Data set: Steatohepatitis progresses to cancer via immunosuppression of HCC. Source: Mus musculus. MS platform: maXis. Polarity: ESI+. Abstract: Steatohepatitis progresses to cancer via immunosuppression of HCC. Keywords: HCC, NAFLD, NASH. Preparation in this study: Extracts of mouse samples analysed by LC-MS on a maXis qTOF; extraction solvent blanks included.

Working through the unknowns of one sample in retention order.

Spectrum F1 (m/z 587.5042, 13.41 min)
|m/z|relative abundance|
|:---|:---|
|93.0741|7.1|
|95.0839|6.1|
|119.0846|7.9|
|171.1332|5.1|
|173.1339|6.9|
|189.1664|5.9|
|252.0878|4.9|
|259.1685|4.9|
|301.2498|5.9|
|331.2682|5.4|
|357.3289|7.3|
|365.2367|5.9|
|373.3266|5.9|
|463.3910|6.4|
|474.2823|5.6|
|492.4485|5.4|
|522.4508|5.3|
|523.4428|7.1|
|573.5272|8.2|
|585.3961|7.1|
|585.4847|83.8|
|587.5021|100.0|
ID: Ion formula probably C38H67O4+. A better scan would help confirm this.

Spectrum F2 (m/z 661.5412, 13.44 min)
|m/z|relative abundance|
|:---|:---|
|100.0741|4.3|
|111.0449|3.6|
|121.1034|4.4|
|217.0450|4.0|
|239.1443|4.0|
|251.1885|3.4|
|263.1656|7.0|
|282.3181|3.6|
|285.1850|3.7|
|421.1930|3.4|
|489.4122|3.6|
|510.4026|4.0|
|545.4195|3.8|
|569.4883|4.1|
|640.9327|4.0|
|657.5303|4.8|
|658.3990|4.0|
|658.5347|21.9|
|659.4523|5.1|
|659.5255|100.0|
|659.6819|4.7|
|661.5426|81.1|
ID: Ion formula probably C41H73O6+.

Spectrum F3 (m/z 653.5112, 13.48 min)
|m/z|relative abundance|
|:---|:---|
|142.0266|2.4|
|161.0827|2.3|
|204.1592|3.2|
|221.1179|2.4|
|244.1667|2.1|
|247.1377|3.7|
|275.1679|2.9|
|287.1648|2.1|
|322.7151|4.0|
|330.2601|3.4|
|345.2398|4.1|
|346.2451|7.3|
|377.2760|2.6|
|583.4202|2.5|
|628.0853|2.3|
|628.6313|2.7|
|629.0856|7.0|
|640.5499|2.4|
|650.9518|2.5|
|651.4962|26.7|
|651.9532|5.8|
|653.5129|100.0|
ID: Ion formula probably C40H70NaO5+. Another ion of the same compound would help confirm this.

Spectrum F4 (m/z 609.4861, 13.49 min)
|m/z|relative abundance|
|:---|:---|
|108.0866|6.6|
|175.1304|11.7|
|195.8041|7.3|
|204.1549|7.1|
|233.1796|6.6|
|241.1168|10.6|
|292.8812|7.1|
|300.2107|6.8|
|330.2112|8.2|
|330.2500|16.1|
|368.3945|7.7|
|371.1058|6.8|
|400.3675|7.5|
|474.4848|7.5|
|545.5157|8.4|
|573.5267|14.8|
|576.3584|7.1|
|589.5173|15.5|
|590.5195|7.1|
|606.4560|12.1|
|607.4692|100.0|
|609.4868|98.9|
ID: Ion formula probably C40H65O4+. A better scan would help confirm this.

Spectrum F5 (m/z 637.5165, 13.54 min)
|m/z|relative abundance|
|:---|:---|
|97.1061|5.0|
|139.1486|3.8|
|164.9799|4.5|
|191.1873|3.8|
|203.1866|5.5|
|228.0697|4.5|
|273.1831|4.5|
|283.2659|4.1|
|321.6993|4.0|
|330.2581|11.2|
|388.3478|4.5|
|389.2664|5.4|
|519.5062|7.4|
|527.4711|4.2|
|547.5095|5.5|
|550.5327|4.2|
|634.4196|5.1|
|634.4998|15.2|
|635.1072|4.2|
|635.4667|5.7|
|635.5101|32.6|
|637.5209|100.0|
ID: Ion formula probably C40H70NaO4+. Another ion of the same compound would help confirm this.

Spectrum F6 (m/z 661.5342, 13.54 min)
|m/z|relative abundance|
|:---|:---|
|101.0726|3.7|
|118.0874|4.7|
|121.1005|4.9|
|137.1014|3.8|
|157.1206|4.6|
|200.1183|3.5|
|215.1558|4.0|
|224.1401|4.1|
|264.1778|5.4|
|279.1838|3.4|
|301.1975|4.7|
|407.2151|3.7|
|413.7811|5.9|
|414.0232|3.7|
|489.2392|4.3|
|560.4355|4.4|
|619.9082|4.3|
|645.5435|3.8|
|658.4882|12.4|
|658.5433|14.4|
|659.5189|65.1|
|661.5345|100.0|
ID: Reads as inorganic or metal-containing ion. A better scan would help confirm this. Confidence 0.76.

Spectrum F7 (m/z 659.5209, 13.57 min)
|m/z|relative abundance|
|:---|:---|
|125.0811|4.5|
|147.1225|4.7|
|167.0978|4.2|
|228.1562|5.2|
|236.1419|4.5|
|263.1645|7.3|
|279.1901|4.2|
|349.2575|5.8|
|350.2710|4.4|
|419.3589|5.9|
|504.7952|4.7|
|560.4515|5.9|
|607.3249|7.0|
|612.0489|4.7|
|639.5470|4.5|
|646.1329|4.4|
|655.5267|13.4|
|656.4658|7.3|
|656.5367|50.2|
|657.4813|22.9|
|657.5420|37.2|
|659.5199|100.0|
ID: Ion formula probably C39H72NaO6+. Another ion of the same compound would help confirm this. Much of the strong signal is not assigned to this ion.

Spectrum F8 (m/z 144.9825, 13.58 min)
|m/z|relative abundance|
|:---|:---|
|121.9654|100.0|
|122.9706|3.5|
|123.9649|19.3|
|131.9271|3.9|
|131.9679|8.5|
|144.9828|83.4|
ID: Reads as inorganic or metal-containing ion. Confidence 0.80.

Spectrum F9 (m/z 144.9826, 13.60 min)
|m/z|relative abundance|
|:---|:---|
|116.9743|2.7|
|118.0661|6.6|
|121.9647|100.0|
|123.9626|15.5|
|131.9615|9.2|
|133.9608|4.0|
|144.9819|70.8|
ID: Reads as inorganic or metal-containing ion. Confidence 0.80.

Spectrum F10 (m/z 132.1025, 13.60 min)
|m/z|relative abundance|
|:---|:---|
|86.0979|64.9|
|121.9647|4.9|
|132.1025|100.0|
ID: Ion formula probably C6H14NO2+. A better scan would help confirm this.

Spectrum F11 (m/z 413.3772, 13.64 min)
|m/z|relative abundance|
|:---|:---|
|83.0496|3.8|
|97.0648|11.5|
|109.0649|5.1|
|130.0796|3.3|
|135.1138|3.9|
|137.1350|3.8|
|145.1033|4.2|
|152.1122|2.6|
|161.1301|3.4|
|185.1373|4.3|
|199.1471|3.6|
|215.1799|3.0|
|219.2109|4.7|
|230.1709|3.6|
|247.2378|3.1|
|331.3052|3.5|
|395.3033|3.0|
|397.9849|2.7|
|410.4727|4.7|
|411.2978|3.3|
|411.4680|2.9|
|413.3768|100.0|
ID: Composition C29H49O+; not identified further.

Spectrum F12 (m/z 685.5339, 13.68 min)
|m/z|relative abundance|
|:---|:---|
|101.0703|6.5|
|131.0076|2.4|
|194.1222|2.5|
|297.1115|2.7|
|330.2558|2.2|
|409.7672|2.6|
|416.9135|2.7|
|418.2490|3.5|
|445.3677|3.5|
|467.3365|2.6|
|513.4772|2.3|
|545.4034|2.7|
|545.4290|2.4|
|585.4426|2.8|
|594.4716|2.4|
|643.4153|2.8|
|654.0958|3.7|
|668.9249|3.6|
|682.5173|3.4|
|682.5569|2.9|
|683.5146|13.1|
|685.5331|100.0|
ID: Losses from the precursor: C3H9NO2 to 594.4716. Small ions: 101.0703 C4H9N2O+.

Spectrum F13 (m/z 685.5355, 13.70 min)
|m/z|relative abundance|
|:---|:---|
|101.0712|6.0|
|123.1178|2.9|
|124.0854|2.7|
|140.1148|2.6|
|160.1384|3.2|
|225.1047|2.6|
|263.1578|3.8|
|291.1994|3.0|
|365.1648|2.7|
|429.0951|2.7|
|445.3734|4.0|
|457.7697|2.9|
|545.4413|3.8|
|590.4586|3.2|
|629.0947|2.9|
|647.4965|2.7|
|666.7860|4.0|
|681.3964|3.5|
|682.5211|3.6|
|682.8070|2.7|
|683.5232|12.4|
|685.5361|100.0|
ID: Small ions: 101.0712 C4H9N2O+.

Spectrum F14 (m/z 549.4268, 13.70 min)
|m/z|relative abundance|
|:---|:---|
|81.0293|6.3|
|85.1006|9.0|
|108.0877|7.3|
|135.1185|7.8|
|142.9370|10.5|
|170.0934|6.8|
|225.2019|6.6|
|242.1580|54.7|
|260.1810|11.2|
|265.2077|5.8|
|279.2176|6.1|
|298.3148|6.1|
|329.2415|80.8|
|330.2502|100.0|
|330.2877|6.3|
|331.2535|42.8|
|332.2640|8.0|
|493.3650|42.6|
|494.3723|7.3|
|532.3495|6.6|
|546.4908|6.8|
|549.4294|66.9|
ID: Losses from the precursor: C4H8 to 493.3650. Small ions: 85.1006 C6H13+.

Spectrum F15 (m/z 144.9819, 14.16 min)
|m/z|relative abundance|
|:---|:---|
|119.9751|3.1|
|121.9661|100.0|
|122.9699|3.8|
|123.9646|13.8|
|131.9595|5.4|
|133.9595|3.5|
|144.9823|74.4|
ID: Reads as inorganic or metal-containing ion. Confidence 0.80.
